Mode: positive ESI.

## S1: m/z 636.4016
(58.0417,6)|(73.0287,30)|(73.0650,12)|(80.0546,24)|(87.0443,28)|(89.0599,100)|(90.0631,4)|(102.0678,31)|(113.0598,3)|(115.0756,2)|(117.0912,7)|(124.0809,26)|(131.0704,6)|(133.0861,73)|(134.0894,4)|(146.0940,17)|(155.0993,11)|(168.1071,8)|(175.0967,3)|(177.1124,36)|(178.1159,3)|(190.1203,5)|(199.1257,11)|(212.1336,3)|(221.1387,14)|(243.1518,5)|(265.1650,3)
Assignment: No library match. Tentative formulas, best first: C35H59NO7P+ (86% of fragment height). Low-mass fragments fit 133.0861 C6H13O3+, 131.0704 C6H11O3+, 117.0912 C6H13O2+, 89.0599 C4H9O2+, 87.0443 C4H7O2+, 73.0650 C4H9O+, 73.0287 C3H5O2+. Possible markers: 133.0861 (polyethylene glycol unit), 89.0599 (polyethylene glycol unit).

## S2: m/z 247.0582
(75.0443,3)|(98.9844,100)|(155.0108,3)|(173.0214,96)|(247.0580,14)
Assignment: Likely glycero-3-phospho-(1'-glycerol), O=P(O)(OCC(O)CO)OCC(O)CO (C6H15O8P, [M+H]+). (p = 0.72).
Peaks:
98.9844 H4O4P+
173.0214 C3H10O6P+ (loss of C3H6O2)
247.0580 C6H16O8P+ precursor
Ranked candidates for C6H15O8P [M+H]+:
72% glycero-3-phospho-(1'-glycerol), O=P(O)(OCC(O)CO)OCC(O)CO
4% O=P(O)(OCC(O)CO)OC(CO)CO
24% not listed

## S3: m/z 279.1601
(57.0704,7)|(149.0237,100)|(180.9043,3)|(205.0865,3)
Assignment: Tentatively Dibutyl phthalate, CCCCOC(=O)c1ccccc1C(=O)OCCCC or a related isomer (C16H22O4, [M+H]+). Likely class: Benzene and substituted derivatives. (p = 0.52).
Peaks:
57.0704 C4H9+
149.0237 C8H5O3+
Ranked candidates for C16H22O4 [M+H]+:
41% Dibutyl phthalate, CCCCOC(=O)c1ccccc1C(=O)OCCCC
8% Butyl isobutyl phthalate, CCCCOC(=O)c1ccccc1C(=O)OCC(C)C
7% Octyl hydrogen phthalate, CCCCCCCCOC(=O)c1ccccc1C(=O)O
4% Diisobutyl phthalate, CC(C)COC(=O)c1ccccc1C(=O)OCC(C)C
40% not listed

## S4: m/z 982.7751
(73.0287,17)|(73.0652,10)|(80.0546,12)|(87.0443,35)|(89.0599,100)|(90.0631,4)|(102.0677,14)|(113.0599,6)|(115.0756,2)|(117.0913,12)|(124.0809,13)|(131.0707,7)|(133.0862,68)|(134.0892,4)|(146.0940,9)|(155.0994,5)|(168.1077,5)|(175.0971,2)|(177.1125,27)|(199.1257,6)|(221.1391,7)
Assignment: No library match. No confident formula. Low-mass fragments fit 133.0862 C6H13O3+, 131.0707 C6H11O3+, 117.0913 C6H13O2+, 113.0599 C6H9O2+, 89.0599 C4H9O2+, 87.0443 C4H7O2+, 73.0652 C4H9O+, 73.0287 C3H5O2+. Possible markers: 133.0862 (polyethylene glycol unit), 89.0599 (polyethylene glycol unit).

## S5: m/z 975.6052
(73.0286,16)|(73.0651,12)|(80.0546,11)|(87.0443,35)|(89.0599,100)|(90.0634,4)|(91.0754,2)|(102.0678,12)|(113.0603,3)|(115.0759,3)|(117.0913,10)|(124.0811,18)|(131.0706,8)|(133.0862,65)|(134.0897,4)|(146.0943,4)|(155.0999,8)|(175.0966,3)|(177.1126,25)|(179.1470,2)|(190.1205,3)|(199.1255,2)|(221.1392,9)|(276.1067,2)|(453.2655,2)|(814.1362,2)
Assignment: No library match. No confident formula. Low-mass fragments fit 133.0862 C6H13O3+, 131.0706 C6H11O3+, 117.0913 C6H13O2+, 89.0599 C4H9O2+, 87.0443 C4H7O2+, 73.0651 C4H9O+, 73.0286 C3H5O2+. Possible markers: 133.0862 (polyethylene glycol unit), 89.0599 (polyethylene glycol unit).

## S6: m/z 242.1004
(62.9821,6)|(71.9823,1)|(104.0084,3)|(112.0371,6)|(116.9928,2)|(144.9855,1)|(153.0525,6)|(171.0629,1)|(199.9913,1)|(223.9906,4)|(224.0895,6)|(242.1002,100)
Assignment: [M+Na]+ of C9H17NO5; best candidate, uncertain: pantothenic acid, CC(C)(CO)C(O)C(=O)NCCC(=O)O. (p = 0.67).
Peaks:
112.0371 C3H7NNaO2+
153.0525 C6H10NaO3+ (loss of C3H7NO2)
171.0629 C6H12NaO4+ (loss of C3H5NO)
224.0895 C9H15NNaO4+ (loss of H2O)
242.1002 C9H17NNaO5+ precursor
Ranked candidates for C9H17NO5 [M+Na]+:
67% pantothenic acid, CC(C)(CO)C(O)C(=O)NCCC(=O)O
4% CC(C)(CO)C(O)C(=O)OCCC(N)=O
4% 3-[(2,4-dihydroxy-4-methylpentanoyl)amino]propanoic acid, CC(C)(O)CC(O)C(=O)NCCC(=O)O
25% not listed

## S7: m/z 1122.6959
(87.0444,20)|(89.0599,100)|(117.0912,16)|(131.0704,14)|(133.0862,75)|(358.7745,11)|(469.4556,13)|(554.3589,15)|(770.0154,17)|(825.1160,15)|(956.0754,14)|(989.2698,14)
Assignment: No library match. No confident formula. Low-mass fragments fit 133.0862 C6H13O3+, 131.0704 C6H11O3+, 117.0912 C6H13O2+, 89.0599 C4H9O2+, 87.0444 C4H7O2+. Possible markers: 133.0862 (polyethylene glycol unit), 89.0599 (polyethylene glycol unit).

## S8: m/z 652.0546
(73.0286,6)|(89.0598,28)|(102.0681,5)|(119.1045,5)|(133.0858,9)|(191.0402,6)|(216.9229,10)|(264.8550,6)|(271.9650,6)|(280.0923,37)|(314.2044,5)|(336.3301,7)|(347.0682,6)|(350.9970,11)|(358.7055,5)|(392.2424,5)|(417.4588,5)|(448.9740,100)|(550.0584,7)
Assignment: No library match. No confident formula. Losses from the precursor: C8H13NO5 to 448.9740. Low-mass fragments fit 89.0598 C4H9O2+, 73.0286 C3H5O2+. Possible markers: 89.0598 (polyethylene glycol unit).

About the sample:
Organism or sample type: Homo sapiens
MS platform: Thermo Q Exactive Orbitrap
Preparation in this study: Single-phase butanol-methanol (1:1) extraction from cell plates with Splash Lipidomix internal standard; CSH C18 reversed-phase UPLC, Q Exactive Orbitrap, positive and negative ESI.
Material: LNCaP AI cells
Extract: butanol-methanol (1:1)
Method: positive polarity, reversed-phase C18
Strain: LNCaP AI
Run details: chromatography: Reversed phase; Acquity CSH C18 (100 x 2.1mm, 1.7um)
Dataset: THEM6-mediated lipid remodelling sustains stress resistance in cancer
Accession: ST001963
